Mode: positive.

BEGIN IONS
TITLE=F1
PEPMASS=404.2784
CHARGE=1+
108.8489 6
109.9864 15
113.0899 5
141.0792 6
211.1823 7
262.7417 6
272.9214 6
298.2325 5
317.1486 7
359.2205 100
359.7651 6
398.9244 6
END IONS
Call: Neutral losses: C2H7N to 359.2205. Ranked ion formulas (unconfirmed): C24H38NO4+ (score 0.18, explains 36%). Elutes at 2.9 min.

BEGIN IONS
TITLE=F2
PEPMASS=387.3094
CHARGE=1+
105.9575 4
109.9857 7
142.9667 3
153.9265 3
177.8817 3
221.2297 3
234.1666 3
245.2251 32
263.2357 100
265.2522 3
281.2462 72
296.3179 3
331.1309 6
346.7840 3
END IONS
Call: Ranked ion formulas (unconfirmed): C23H39N4O+ (score 0.14, explains 57%). Elutes at 3.1 min.

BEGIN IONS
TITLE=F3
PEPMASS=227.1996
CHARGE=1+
65.9754 5
81.0693 10 C6H9+
89.0385 4
95.0847 26 C7H11+
109.1010 18 C8H13+
109.9869 14
111.0055 4
118.9964 4
119.9965 4
141.8830 5
188.9423 4
213.9226 4
227.1996 100 C14H27O2+ precursor
END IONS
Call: Best ion formula, uncertain: C14H27O2+. Elutes at 3.1 min.

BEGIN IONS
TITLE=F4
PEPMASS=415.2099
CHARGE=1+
109.0508 3
109.0529 3
109.9859 8
111.0479 4
119.0849 100 C9H11+
133.0642 33 C9H9O+
151.0743 4
183.0107 3
187.7863 3
192.8198 3
247.0956 7 C14H15O4+
259.0956 10 C15H15O4+
272.1566 5
277.1059 17 C15H17O5+
279.1208 12 C15H19O5+
289.1299 3
295.1162 50 C15H19O6+
309.2815 5
324.7005 3
366.1183 3
374.4147 3
375.0151 3
END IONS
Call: C24H31O6+; most likely C24H30O6 as [M+H]+. No structure assigned. Elutes at 3.2 min.

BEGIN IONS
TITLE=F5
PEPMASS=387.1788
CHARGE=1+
95.8984 3
106.8785 3
109.9863 7
119.0485 26 C8H7O+
127.0379 6 C6H7O3+
137.0585 4 C8H9O2+
149.9169 2
162.2132 2
233.0796 20 C13H13O4+
240.2402 3
245.0792 10 C14H13O4+
263.0900 28 C14H15O5+
265.1060 23 C14H17O5+
281.1010 56 C14H17O6+
290.1399 3
307.3634 3
331.1289 100
384.8529 3
END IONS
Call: Best ion formula, uncertain: C22H27O6+. The call may need more than this one scan. Elutes at 3.2 min.

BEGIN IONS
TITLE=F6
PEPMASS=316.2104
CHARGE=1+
91.0931 3
102.0905 100 C5H12NO+
106.0855 12 C4H12NO2+
109.9861 11 C4NO3+
112.0736 3
123.1161 41 C9H15+
128.1065 10 C7H14NO+
159.0660 6
176.0903 6 C7H14NO4+
184.1692 9 C11H22NO+
188.0269 4
216.1219 72 C10H18NO4+
255.2309 29
260.1452 5
263.2330 7
280.2645 11
281.2446 7
293.0130 4
END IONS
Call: [M+H]+ of C16H29NO5; best candidate, uncertain: COC(=O)CCC(=O)OCCN1C(C)(C)CC(O)CC1(C)C. Elutes at 3.3 min.
Ranked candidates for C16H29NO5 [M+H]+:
COC(=O)CCC(=O)OCCN1C(C)(C)CC(O)CC1(C)C (0.58)
C=C(CC(=O)OC)OOCCN1C(C)(C)CC(O)CC1(C)C (0.07)
COC(=O)CCC(=O)OCCN1C(C)(C)CCC(O)C1(C)C (0.05)
not listed (0.30)

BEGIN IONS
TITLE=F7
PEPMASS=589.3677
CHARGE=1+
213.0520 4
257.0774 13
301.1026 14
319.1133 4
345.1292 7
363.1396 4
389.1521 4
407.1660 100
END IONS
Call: Ranked ion formulas (unconfirmed): C29H53N2O10+ (score 0.17, explains 83%). Elutes at 3.4 min.

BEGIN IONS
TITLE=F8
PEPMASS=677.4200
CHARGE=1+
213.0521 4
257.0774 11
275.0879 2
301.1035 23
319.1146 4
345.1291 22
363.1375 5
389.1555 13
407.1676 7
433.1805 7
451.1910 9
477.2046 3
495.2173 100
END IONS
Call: Ranked ion formulas (unconfirmed): C36H62NaO10+ (score 0.11, explains 86%). Elutes at 3.5 min.

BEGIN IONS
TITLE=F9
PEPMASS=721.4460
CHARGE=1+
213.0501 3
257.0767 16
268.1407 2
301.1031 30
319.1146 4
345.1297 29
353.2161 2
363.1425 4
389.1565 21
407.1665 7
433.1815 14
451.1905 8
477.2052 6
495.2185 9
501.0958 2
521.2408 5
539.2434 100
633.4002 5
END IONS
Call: Ranked ion formulas (unconfirmed): C33H70O14P+ (score 0.11, explains 94%). Elutes at 3.6 min.

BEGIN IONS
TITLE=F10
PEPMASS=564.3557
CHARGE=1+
150.1650 3
175.0956 4
175.8808 2
177.1114 25 C8H17O4+
219.1219 4
221.1373 21 C10H21O5+
223.1538 6 C10H23O5+
239.1463 3
265.1635 33 C12H25O6+
267.1773 6
272.2006 2
283.1736 10 C12H27O7+
309.1893 49 C14H29O7+
311.2077 5
327.1998 17 C14H31O8+
353.2157 53
371.2255 12 C16H35O9+
375.8597 3
397.2426 29
415.2519 21 C18H39O10+
441.2689 29
459.2777 74 C20H43O11+
485.2933 11 C22H45O11+ (loss of C2H9NO2)
503.3039 100 C22H47O12+ (loss of C2H7NO)
529.3188 26 C24H49O12+ (loss of H2O + NH3)
542.5444 3
550.9487 2
556.4406 3
END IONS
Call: [M+NH4]+ of C24H50O13; best candidate, uncertain: dodecaethylene glycol, OCCOCCOCCOCCOCCOCCOCCOCCOCCOCCOCCOCCO. Class: Organooxygen compounds. Elutes at 3.7 min.
Ranked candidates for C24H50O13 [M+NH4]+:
dodecaethylene glycol, OCCOCCOCCOCCOCCOCCOCCOCCOCCOCCOCCOCCO (0.67)
not listed (0.33)

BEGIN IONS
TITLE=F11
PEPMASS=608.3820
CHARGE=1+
177.1112 18 C8H17O4+
221.1373 17 C10H21O5+
223.1525 7 C10H23O5+
259.8065 4
265.1644 35 C12H25O6+
267.1835 6
283.1736 8 C12H27O7+
309.1897 58 C14H29O7+
311.2073 6
327.1998 16 C14H31O8+
353.2152 52
371.2261 17 C16H35O9+
397.2424 33
415.2532 15 C18H39O10+
441.2685 28
459.2775 31 C20H43O11+
485.2936 32
495.9144 4
503.3042 86 C22H47O12+
529.3279 10
547.3300 100 C24H51O13+ (loss of C2H7NO)
573.3466 31 C26H53O13+ (loss of H2O + NH3)
587.6981 5
END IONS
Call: [M+NH4]+ of C26H54O14; best candidate, uncertain: HO-PEG13-OH, OCCOCCOCCOCCOCCOCCOCCOCCOCCOCCOCCOCCOCCO. Elutes at 3.7 min.
Ranked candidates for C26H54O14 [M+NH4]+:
HO-PEG13-OH, OCCOCCOCCOCCOCCOCCOCCOCCOCCOCCOCCOCCOCCO (0.67)
not listed (0.33)

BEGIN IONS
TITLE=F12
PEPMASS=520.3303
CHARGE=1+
133.0851 20 C6H13O3+
175.0954 5 C8H15O4+
177.1113 35 C8H17O4+
219.1208 3
221.1373 28 C10H21O5+
223.1525 7 C10H23O5+
239.1473 5 C10H23O6+
265.1634 34 C12H25O6+
267.1804 3
283.1740 12 C12H27O7+
309.1894 48
311.2064 3
327.2006 13 C14H31O8+
353.2155 37
355.2290 2
371.2262 20 C16H35O9+
397.2415 35
415.2516 76 C18H39O10+
441.2680 11 C20H41O10+ (loss of C2H9NO2)
459.2775 100 C20H43O11+ (loss of C2H7NO)
485.2927 33 C22H45O11+ (loss of H2O + NH3)
497.2597 2
512.5560 2
END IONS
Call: [M+NH4]+ of C22H46O12; best candidate, uncertain: undecaethylene glycol, OCCOCCOCCOCCOCCOCCOCCOCCOCCOCCOCCO. Class: Organooxygen compounds. Elutes at 3.7 min.
Ranked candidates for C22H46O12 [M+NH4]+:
undecaethylene glycol, OCCOCCOCCOCCOCCOCCOCCOCCOCCOCCOCCO (0.65)
not listed (0.35)

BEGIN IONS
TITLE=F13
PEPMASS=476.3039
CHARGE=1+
133.0854 20 C6H13O3+
140.0740 3
175.0947 4 C8H15O4+
177.1113 55 C8H17O4+
217.7644 2
221.1374 32 C10H21O5+
223.1545 5 C10H23O5+
239.1480 8 C10H23O6+
265.1633 45
267.1744 5
283.1747 11 C12H27O7+
295.0409 2
309.1896 42
327.1998 22 C14H31O8+
345.0548 2
353.2155 50
371.2259 95 C16H35O9+
397.2422 11 C18H37O9+ (loss of C2H9NO2)
415.2520 100 C18H39O10+ (loss of C2H7NO)
416.8102 2
437.1242 3
441.2681 40 C20H41O10+ (loss of H2O + NH3)
455.9756 3
END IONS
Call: [M+NH4]+ of C20H42O11; best candidate, uncertain: decaethylene glycol, OCCOCCOCCOCCOCCOCCOCCOCCOCCOCCO. Class: Organooxygen compounds. Elutes at 3.7 min.
Ranked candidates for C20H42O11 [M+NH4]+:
decaethylene glycol, OCCOCCOCCOCCOCCOCCOCCOCCOCCOCCO (0.53)
CC(O)OCCOCCOCCOCCOCCOCCOCCOCCOCCO (in silico) (0.05)
not listed (0.42)

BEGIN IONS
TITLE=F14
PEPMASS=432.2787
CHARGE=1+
109.9869 13
133.0852 82 C6H13O3+
175.0982 5
177.1113 54 C8H17O4+
221.1377 41 C10H21O5+
221.8397 4
223.1535 8 C10H23O5+
239.1488 8 C10H23O6+
243.8864 6
265.1634 33
283.1738 17 C12H27O7+
309.1903 64
327.1998 100 C14H31O8+
343.8683 5
353.2169 17 C16H33O8+ (loss of C2H9NO2)
371.2267 94 C16H35O9+ (loss of C2H7NO)
387.1781 12
397.2425 39 C18H37O9+ (loss of H2O + NH3)
END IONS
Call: [M+NH4]+ of C18H38O10; best candidate, uncertain: Nonaethylene glycol, OCCOCCOCCOCCOCCOCCOCCOCCOCCO. Class: Organooxygen compounds. Elutes at 3.8 min.
Ranked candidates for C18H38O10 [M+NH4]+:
Nonaethylene glycol, OCCOCCOCCOCCOCCOCCOCCOCCOCCO (0.61)
CC(O)OCCOCCOCCOCCOCCOCCOCCOCCO (in silico) (0.04)
not listed (0.35)

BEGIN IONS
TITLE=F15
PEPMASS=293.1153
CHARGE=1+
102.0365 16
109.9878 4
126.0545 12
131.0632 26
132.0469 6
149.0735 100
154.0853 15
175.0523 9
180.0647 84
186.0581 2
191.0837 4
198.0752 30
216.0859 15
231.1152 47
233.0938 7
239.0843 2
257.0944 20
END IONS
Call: Neutral losses: 2 H2O to 257.0944, C6H10O5 to 131.0632. Ranked ion formulas (unconfirmed): C11H21N2O5S+ (score 0.23, explains 96%). Elutes at 4.6 min.

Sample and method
Source: Schizosaccharomyces pombe
Instrument: LTQ Orbitrap Classic (Thermo Scientific)
Material: cell extract
Project: MetaboLights MTBLS316 - GNPS Specific biomarkers for stochastic division patterns and starvation-induced quiescence under limited glucose levels in fission yeast
